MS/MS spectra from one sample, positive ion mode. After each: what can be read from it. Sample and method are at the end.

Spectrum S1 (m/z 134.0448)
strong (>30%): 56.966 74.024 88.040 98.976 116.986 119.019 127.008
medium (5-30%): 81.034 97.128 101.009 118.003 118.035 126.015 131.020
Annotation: Assigned ions: 88.040 C3H6NO2+, 74.024 C2H4NO2+. [M+H]+ of C4H7NO4; best candidate, uncertain: Aspartic acid, NC(CC(=O)O)C(=O)O. Much of the strong signal is not assigned to this ion. Energy setting: 27.5.

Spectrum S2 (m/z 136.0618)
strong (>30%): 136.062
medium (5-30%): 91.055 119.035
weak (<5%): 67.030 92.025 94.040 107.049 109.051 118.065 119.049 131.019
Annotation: Fragment formulas: 119.035 C5H3N4+, 109.051 C4H5N4+, 94.040 C4H4N3+. The ion is C5H6N5+. Estimated probability 1.00. Energy setting: 27.5.

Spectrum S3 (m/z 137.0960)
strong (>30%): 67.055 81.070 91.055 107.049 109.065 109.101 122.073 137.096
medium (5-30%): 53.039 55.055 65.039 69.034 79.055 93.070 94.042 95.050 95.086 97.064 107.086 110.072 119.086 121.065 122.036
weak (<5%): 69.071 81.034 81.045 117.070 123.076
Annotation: Peaks explained: 109.101 C8H13+, 67.055 C5H7+. Ion C9H13O+, likely [M+H]+ of C9H12O; structure open. Estimated probability 0.86. Energy setting: 27.5.
Possible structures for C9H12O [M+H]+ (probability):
  22% 2,4,4-trimethylcyclohexa-2,5-dien-1-one, CC1=CC(C)(C)C=CC1=O
  15% 2,3,6-Trimethylphenol, Cc1ccc(C)c(O)c1C
  9% 2,3,5-trimethylphenol, Cc1cc(C)c(C)c(O)c1
  6% 2,3,4-trimethylcyclohexa-2,5-dien-1-one, CC1=C(C)C(C)C=CC1=O
  6% 3,4,5-trimethylphenol, Cc1cc(O)cc(C)c1C
  42% not listed

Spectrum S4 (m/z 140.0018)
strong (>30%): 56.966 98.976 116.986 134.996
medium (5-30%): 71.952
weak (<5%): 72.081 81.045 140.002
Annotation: Likely inorganic or metal-containing ion. Estimated probability 0.80. Energy setting: 27.5.

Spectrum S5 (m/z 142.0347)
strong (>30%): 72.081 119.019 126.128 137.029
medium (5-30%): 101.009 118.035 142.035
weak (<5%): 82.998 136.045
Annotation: Probably not a sample metabolite as such: magnesium adduct ion, MgC4H8NO3+. Estimated probability 0.95. Energy setting: 27.5.

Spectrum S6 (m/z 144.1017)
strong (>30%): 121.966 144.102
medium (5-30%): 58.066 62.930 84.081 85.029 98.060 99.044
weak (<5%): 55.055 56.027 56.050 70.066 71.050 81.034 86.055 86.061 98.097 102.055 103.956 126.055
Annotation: Fragment formulas: 99.044 C5H7O2+, 98.060 C5H8NO+, 85.029 C4H5O2+, 84.081 C5H10N+, 71.050 C4H7O+, 58.066 C3H8N+. The ion is C7H14NO2+. Estimated probability 0.97. Energy setting: 27.5.

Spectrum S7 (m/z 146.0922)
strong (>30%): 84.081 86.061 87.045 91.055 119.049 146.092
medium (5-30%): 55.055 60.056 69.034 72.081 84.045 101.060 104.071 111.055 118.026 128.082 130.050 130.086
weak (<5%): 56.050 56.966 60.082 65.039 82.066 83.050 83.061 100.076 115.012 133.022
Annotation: Assigned ions: 87.045 C4H7O2+, 86.061 C4H8NO+, 84.045 C4H6NO+. [M+H]+ of C5H11N3O2; best candidate, uncertain: 4-guanidinobutanoic acid, NC(N)=NCCCC(=O)O. Estimated probability 0.53. Energy setting: 27.5.
Possible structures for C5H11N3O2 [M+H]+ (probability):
  53% 4-guanidinobutanoic acid, NC(N)=NCCCC(=O)O
  7% 4-(hydrazinylmethylideneamino)butanoic acid, NN=CNCCCC(=O)O
  40% not listed

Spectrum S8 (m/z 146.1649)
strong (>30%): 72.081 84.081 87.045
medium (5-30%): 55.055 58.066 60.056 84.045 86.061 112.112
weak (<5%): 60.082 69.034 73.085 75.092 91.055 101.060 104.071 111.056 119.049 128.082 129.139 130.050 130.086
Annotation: Fragment formulas: 72.081 C4H10N+, 58.066 C3H8N+. [M+H]+ of C7H19N3, probably spermidine, NCCCCNCCCN. Much of the strong signal is not assigned to this ion. Energy setting: 27.5.

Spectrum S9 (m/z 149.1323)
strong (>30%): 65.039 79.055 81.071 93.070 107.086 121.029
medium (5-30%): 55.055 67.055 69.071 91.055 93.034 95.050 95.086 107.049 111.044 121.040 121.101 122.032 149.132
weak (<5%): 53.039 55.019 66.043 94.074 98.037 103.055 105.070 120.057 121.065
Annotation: Assigned ions: 93.070 C7H9+, 65.039 C5H5+. The ion is C11H17+. Estimated probability 1.00. Energy setting: 27.5.

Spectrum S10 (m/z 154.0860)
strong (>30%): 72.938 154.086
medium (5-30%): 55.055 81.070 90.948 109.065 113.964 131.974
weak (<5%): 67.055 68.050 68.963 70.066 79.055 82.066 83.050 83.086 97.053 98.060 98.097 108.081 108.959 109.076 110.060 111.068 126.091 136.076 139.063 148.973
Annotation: Fragments: 109.065 C7H9O+, 81.070 C6H9+, 55.055 C4H7+. The ion is C8H12NO2+. Energy setting: 27.5.

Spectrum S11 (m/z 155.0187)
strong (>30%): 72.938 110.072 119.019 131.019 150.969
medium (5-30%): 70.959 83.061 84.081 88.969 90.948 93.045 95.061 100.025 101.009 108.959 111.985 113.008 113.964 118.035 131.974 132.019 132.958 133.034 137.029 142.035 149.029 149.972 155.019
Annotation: Probably not a sample metabolite as such: magnesium adduct ion, MgC5H7O4+. Estimated probability 0.57. Energy setting: 27.5.

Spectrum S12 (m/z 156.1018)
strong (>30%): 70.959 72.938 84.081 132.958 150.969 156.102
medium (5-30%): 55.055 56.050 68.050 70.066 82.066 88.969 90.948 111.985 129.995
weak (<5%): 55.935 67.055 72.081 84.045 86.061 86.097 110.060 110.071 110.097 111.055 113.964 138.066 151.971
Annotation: Assigned ions: 84.081 C5H10N+, 56.050 C3H6N+. The ion is C8H14NO2+. Much of the strong signal is not assigned to this ion. Energy setting: 27.5.

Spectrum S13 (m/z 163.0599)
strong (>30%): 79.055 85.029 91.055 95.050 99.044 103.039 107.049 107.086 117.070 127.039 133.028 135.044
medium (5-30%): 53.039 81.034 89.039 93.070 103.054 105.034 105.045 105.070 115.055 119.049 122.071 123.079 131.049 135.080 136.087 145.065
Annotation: Main product ions: 103.039 C4H7O3+, 99.044 C5H7O2+, 85.029 C4H5O2+. The ion is C6H11O5+. Energy setting: 27.5.

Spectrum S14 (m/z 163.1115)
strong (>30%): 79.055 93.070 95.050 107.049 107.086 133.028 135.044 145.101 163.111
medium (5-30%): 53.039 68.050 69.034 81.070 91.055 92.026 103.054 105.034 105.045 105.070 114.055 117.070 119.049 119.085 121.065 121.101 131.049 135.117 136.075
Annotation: Fragments: 107.086 C8H11+, 95.050 C6H7O+, 93.070 C7H9+. The ion is C11H15O+. Estimated probability 1.00. Energy setting: 27.5.

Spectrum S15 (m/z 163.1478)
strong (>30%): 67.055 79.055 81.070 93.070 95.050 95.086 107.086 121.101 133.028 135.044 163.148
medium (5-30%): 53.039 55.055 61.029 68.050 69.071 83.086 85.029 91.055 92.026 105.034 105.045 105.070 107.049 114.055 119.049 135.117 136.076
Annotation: Main product ions: 121.101 C9H13+, 79.055 C6H7+. The ion is C12H19+. Estimated probability 1.00. Energy setting: 27.5.

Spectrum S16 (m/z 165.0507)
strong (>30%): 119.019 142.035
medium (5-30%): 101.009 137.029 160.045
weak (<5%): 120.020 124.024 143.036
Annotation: Probably not a sample metabolite as such: magnesium adduct ion, MgC6H9N2O2+. Estimated probability 0.76. Energy setting: 27.5.

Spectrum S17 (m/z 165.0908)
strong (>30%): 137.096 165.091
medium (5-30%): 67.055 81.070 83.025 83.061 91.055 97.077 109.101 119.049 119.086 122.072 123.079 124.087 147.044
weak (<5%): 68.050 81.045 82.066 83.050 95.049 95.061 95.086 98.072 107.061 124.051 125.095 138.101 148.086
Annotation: Best ion formula, uncertain: C10H13O2+. This spectrum alone may not be enough to confirm it. Estimated probability 0.76. Energy setting: 27.5.

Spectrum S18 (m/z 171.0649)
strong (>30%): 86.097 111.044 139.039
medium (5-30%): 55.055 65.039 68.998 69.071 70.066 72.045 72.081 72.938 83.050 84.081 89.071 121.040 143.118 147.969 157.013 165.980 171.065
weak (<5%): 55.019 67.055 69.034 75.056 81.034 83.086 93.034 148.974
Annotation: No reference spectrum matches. No confident formula. Losses from the precursor: CH4O to 139.039, C2H4O2 to 111.044. Small ions: 139.039 C7H7O3+, 111.044 C6H7O2+, 89.071 C3H9N2O+, 83.050 C5H7O+, 69.071 C5H9+. Energy setting: 27.5.

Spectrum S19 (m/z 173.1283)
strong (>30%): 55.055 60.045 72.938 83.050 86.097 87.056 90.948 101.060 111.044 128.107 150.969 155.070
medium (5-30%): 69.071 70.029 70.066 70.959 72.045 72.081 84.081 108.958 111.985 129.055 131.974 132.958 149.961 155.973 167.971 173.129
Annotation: Fragment formulas: 128.107 C7H14NO+, 87.056 C3H7N2O+, 86.097 C5H12N+. Ion C8H17N2O2+, likely [M+H]+ of C8H16N2O2; structure open. Estimated probability 0.79. Energy setting: 27.5.

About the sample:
Species named by the depositors: Polygonatum cyrtonema
Acquired on: Q Exactive
Title: Reference metabolome of Polygonatum cyrtonema, several tissues, redundant spectra removed
